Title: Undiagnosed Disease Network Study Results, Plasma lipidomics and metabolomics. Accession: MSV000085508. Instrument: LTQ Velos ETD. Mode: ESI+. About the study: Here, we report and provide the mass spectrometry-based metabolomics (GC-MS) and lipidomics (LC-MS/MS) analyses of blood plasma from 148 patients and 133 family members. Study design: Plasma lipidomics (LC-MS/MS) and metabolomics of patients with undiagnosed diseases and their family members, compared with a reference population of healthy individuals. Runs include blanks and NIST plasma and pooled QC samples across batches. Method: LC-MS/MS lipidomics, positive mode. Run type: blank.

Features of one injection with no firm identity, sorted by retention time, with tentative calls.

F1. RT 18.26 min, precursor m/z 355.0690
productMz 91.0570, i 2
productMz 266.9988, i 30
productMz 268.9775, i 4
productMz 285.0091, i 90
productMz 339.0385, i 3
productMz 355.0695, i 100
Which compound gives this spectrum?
Reads as siloxane background ion.

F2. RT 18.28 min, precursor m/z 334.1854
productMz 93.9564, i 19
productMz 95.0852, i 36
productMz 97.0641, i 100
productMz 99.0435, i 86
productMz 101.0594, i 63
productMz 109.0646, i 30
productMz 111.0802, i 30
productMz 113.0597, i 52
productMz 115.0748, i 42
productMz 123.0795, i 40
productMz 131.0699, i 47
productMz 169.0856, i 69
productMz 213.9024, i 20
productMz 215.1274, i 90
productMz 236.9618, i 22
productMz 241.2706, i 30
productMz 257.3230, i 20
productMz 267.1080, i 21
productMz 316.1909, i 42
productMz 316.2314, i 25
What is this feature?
Ion formula probably C15H28NO7+. The call may need more than this one scan.
Peaks: m/z 215.1274 C11H19O4+ | m/z 169.0856 C9H13O3+ | m/z 131.0699 C6H11O3+ | m/z 123.0795 C8H11O+ | m/z 115.0748 C6H11O2+ | m/z 113.0597 C6H9O2+ | m/z 111.0802 C7H11O+ | m/z 109.0646 C7H9O+ | m/z 101.0594 C5H9O2+ | m/z 99.0435 C5H7O2+ | m/z 97.0641 C6H9O+ | m/z 95.0852 C7H11+

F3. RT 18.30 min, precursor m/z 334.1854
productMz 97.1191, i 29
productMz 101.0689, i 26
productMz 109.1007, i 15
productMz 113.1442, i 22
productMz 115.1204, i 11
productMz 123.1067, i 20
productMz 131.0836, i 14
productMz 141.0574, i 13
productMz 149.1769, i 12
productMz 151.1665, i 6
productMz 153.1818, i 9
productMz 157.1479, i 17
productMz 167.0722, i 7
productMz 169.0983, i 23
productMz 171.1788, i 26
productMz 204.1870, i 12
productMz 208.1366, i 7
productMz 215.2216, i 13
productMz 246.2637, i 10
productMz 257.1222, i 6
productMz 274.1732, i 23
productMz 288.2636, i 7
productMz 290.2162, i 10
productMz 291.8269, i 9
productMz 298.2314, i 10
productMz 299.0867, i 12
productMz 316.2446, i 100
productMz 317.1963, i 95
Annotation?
Small ions: 109.1007 C8H13+. No confident formula. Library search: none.

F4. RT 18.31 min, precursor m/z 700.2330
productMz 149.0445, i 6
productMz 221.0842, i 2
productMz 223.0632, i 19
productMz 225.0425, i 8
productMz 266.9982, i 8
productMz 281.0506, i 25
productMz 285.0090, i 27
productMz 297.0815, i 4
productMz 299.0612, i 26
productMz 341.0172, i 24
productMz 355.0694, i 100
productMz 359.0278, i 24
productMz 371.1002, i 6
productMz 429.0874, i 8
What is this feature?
No confident formula. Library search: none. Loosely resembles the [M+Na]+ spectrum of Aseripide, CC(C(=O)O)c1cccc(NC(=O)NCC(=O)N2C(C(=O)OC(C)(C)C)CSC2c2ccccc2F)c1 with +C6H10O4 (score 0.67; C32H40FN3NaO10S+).

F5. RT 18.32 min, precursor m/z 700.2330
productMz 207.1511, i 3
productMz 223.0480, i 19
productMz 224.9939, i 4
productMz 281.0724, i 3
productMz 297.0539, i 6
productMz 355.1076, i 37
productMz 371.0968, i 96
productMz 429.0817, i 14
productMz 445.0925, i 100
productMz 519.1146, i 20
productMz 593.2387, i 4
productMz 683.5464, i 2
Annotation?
Reads as siloxane background ion. This scan alone may not settle the call.

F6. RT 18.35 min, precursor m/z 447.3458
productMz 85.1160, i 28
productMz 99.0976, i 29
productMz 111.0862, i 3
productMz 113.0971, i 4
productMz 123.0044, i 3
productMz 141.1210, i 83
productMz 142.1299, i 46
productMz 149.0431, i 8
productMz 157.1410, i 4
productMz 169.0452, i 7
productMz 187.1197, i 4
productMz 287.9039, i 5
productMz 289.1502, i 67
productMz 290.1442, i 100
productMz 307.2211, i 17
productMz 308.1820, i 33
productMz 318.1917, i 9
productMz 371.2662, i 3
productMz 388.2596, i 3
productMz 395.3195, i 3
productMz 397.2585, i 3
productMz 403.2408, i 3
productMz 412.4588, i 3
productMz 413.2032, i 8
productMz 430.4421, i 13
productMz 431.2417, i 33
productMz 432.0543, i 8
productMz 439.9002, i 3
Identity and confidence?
Ion formula probably C28H47O4+. This scan alone may not settle the call. Some main peaks are unassigned, so the spectrum may be mixed.

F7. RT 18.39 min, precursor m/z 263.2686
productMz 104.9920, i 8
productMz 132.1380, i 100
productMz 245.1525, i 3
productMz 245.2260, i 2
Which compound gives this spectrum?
Ion formula probably C14H35N2O2+.
Peaks: m/z 132.1380 C7H18NO+

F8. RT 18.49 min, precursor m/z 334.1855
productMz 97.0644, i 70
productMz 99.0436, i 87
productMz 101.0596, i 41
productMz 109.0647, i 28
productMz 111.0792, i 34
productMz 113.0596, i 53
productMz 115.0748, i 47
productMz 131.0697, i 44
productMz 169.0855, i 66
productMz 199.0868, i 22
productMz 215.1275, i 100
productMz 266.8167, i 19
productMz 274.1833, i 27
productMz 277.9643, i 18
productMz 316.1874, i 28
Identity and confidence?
Ion formula probably C15H28NO7+. The call may need more than this one scan.
Peaks: m/z 215.1275 C11H19O4+ | m/z 169.0855 C9H13O3+ | m/z 131.0697 C6H11O3+ | m/z 115.0748 C6H11O2+ | m/z 113.0596 C6H9O2+ | m/z 111.0792 C7H11O+ | m/z 109.0647 C7H9O+ | m/z 101.0596 C5H9O2+ | m/z 99.0436 C5H7O2+ | m/z 97.0644 C6H9O+
